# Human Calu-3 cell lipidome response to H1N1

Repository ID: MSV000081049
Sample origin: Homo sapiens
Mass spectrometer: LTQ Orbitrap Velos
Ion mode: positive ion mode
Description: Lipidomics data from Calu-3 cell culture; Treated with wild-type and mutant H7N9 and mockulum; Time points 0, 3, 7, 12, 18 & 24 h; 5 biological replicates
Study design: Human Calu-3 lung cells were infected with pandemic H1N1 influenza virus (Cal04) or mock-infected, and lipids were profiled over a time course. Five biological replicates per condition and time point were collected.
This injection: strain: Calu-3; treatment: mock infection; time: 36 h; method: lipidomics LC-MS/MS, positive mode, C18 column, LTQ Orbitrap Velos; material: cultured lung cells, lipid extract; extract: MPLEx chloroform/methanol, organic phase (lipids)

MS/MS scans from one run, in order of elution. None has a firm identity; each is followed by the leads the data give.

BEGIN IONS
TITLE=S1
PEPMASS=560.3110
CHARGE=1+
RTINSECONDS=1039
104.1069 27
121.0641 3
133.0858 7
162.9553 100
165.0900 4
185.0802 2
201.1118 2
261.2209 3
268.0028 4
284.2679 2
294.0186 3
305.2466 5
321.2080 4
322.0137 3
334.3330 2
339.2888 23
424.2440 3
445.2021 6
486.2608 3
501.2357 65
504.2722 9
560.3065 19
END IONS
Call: A weak lead: LPC 18:1, C26H52NO7P, [M+K]+.
Fragment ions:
- m/z 104.1069 C5H14NO+
- m/z 162.9553 C2H5KO4P+
- m/z 305.2466 C20H33O2+
- m/z 339.2888 C21H39O3+
- m/z 501.2357 C23H43KO7P+ (C3H9N lost)
- m/z 560.3065 C26H52KNO7P+ precursor

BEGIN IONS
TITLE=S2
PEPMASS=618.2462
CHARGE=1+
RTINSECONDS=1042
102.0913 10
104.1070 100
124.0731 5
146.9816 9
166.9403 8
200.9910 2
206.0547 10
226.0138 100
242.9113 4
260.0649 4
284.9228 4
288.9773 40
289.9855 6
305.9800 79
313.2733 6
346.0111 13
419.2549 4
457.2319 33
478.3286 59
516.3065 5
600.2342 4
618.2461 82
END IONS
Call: Small ions: 104.1070 C5H14NO+, 102.0913 C5H12NO+. Commonly read as 104.1070 (choline), though other structures fit.

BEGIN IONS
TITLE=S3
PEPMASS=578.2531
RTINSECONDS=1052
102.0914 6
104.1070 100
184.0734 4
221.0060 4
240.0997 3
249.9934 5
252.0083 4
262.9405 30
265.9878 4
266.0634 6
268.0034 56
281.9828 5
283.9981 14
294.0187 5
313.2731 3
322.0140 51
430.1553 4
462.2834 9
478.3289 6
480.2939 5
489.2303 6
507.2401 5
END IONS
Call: Small ions: 104.1070 C5H14NO+, 102.0914 C5H12NO+. Commonly read as 104.1070 (choline), though other structures fit.

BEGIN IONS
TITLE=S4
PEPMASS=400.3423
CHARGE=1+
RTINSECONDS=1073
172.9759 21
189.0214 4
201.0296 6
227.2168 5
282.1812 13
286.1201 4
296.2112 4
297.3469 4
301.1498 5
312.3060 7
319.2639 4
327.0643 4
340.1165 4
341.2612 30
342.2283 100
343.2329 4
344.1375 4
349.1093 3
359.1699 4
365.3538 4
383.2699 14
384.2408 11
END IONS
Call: Tentative composition C23H46NO4+. Some main peaks are unassigned, so the spectrum may be mixed.

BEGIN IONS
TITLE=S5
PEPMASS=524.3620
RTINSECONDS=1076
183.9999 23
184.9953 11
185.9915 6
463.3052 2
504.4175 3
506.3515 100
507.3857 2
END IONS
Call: Ion formula C26H53NO7P+; adduct and structure open. What was isolated is the M+2 isotope of that ion.

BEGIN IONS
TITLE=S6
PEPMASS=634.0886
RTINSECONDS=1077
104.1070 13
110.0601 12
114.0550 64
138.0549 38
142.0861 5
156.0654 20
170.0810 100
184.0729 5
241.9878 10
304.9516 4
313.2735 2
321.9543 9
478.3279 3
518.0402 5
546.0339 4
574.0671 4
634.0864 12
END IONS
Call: Small ions: 156.0654 C7H10NO3+, 142.0861 C7H12NO2+, 138.0549 C7H8NO2+, 114.0550 C5H8NO2+, 110.0601 C6H8NO+, 104.1070 C5H14NO+.

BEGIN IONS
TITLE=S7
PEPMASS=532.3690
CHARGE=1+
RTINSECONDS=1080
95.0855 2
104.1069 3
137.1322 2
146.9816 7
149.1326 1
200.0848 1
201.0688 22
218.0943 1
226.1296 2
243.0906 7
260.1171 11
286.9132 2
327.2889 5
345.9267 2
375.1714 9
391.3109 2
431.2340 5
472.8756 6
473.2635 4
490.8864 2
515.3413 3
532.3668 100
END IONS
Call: Precursor loses NH3 to 515.3413. Small ions: 149.1326 C11H17+, 137.1322 C10H17+, 104.1069 C5H14NO+, 95.0855 C7H11+.

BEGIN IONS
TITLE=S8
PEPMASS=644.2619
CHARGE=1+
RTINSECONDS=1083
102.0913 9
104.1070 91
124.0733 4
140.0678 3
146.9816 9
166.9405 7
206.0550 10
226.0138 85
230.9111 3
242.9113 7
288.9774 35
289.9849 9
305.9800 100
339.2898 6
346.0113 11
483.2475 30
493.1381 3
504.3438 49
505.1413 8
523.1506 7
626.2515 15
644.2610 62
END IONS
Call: Precursor loses H2O to 626.2515. Small ions: 104.1070 C5H14NO+, 102.0913 C5H12NO+. Commonly read as 104.1070 (choline), though other structures fit.
